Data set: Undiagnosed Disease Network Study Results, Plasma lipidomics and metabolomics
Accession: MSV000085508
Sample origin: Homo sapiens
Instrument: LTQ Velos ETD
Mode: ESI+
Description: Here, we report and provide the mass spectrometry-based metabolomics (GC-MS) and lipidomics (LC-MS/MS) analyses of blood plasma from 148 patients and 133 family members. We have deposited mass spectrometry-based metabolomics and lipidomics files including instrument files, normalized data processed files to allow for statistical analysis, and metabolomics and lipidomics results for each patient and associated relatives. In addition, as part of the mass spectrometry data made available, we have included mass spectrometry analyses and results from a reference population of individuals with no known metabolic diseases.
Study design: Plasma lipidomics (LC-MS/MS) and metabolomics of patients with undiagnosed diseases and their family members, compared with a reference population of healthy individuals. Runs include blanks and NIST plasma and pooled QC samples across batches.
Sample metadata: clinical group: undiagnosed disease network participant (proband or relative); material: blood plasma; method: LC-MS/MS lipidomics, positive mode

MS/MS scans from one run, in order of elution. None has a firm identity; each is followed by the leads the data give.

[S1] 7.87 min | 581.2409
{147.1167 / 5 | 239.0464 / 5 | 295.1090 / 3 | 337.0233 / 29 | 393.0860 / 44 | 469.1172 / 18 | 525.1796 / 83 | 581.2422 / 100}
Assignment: Neutral losses: C4H8 to 525.1796. Low-mass fragments fit 147.1167 C11H15+. Candidate ion formulas, none certain: C29H43O8P2+ 0.31. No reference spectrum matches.

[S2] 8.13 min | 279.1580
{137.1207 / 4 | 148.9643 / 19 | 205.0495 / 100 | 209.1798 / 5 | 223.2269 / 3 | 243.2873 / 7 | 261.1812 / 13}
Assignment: Composition C16H23O4+; not identified further. This scan alone may not settle the call. Much of the strong signal is not assigned to this ion.

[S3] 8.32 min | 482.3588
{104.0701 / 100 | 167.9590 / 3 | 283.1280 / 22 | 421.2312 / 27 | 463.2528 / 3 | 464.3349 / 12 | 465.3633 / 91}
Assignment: Composition C24H53NO6P+; not identified further. This scan alone may not settle the call.

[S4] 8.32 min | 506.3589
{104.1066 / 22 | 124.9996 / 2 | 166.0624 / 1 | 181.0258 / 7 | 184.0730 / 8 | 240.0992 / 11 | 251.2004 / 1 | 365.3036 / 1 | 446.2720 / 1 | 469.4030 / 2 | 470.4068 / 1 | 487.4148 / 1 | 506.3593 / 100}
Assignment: C26H53NO6P+; most likely C26H52NO6P as [M+H]+. No structure assigned. Class: Glycerophospholipids.
Peak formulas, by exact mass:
506.3593 precursor
240.0992 C8H19NO5P+
184.0730 C5H15NO4P+
181.0258 C5H10O5P+
166.0624 C5H13NO3P+
124.9996 C2H6O4P+
104.1066 C5H14NO+

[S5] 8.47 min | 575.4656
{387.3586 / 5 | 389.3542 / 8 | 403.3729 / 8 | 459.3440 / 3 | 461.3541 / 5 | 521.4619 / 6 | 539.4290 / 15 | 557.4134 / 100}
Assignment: Composition C36H63O5+; not identified further. This scan alone may not settle the call. Much of the strong signal is not assigned to this ion.

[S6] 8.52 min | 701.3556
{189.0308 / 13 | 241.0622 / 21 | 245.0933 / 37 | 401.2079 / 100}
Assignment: Tentative composition C35H59O10P2+.
Peak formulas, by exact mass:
401.2079 C20H34O6P+
245.0933 C11H18O4P+
241.0622 C11H14O4P+
189.0308 C7H10O4P+

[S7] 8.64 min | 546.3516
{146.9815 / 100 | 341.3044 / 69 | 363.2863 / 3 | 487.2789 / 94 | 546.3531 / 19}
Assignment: Probably LPC 18:0, C26H54NO7P, as [M+Na]+.
Peak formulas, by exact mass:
546.3531 precursor
487.2789 C23H45NaO7P+
341.3044 C21H41O3+
146.9815 C2H5NaO4P+

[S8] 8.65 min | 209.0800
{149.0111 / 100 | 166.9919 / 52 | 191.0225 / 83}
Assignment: Tentative composition C11H13O4+. This scan alone may not settle the call. Much of the strong signal is not assigned to this ion.

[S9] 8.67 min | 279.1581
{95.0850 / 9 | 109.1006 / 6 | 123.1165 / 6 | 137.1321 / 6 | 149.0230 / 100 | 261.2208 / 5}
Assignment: Tentatively Dibutyl phthalate, CCCCOC(=O)c1ccccc1C(=O)OCCCC or a related isomer (C16H22O4, [M+H]+).
Peak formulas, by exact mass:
149.0230 C8H5O3+
137.1321 C10H17+
123.1165 C9H15+
109.1006 C8H13+
95.0850 C7H11+
Ranked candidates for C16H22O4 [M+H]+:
Dibutyl phthalate, CCCCOC(=O)c1ccccc1C(=O)OCCCC, p=50%
Diisobutyl phthalate, CC(C)COC(=O)c1ccccc1C(=O)OCC(C)C, p=7%
MEHP, CCCCC(CC)COC(=O)c1ccccc1C(=O)O, p=5%
not listed, p=38%

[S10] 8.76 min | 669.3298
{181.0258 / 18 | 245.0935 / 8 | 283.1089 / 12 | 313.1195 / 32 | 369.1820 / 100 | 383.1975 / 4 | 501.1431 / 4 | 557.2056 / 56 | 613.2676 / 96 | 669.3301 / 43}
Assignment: Neutral losses: C4H8 to 613.2676. Candidate ion formulas, none certain: C34H55O9P2+ 0.16. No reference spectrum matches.

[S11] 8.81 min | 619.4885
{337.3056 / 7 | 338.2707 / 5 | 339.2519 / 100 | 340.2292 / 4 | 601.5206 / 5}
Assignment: Tentative composition C36H68NaO6+.
Peak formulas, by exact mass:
339.2519 C20H35O4+

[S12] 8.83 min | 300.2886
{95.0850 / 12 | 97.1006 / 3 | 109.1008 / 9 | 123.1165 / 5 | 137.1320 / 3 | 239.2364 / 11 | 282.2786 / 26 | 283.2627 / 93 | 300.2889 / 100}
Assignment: [M+H]+ of C18H37NO2; probably Palmitoylethanolamide, CCCCCCCCCCCCCCCC(=O)NCCO or a near isomer. Class: Organonitrogen compounds.
Peak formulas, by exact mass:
300.2889 precursor
283.2627 C18H35O2+
282.2786 C18H36NO+
239.2364 C16H31O+
123.1165 C9H15+
109.1008 C8H13+
95.0850 C7H11+
Ranked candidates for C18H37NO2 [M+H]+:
Palmitoylethanolamide, CCCCCCCCCCCCCCCC(=O)NCCO, p=75%
2-aminoethyl hexadecanoate, CCCCCCCCCCCCCCCC(=O)OCCN, p=4%
not listed, p=21%

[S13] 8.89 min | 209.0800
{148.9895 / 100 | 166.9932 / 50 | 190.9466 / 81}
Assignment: Tentative composition C11H13O4+. Much of the strong signal is not assigned to this ion.

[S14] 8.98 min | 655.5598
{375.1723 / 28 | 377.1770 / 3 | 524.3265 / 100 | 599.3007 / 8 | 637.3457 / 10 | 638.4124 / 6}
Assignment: Tentative composition C38H75N2O6+. This scan alone may not settle the call. Much of the strong signal is not assigned to this ion.

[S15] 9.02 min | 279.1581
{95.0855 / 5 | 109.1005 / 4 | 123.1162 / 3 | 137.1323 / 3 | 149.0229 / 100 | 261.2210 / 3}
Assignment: Tentatively Dibutyl phthalate, CCCCOC(=O)c1ccccc1C(=O)OCCCC or a related isomer (C16H22O4, [M+H]+).
Peak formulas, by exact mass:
149.0229 C8H5O3+
109.1005 C8H13+
95.0855 C7H11+
Ranked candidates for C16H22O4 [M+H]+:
Dibutyl phthalate, CCCCOC(=O)c1ccccc1C(=O)OCCCC, p=51%
Diisobutyl phthalate, CC(C)COC(=O)c1ccccc1C(=O)OCC(C)C, p=7%
MEHP, CCCCC(CC)COC(=O)c1ccccc1C(=O)O, p=5%
not listed, p=37%
